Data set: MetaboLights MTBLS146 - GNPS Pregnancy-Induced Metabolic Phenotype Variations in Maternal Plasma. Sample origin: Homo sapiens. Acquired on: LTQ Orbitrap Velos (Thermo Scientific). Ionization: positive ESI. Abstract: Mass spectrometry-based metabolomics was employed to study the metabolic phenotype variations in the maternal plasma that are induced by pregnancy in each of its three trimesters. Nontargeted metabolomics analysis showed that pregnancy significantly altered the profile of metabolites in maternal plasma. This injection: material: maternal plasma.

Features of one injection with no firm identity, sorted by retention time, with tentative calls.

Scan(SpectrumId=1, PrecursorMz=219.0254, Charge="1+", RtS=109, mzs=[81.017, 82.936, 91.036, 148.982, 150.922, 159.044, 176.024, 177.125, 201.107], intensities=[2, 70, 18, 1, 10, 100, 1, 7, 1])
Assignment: Likely inorganic or metal-containing ion. A better scan would help confirm this.

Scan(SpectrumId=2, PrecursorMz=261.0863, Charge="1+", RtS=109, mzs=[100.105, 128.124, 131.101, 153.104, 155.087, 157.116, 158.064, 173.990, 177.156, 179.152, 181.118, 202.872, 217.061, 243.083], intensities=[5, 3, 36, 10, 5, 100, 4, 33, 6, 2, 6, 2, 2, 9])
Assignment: The ion is C8H18N2NaO4S+. A better scan would help confirm this.

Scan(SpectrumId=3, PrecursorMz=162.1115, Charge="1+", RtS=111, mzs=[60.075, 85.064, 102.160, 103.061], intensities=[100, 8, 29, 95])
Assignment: Tentative composition C7H16NO3+. A better scan would help confirm this. Some main peaks are unassigned, so the spectrum may be mixed.
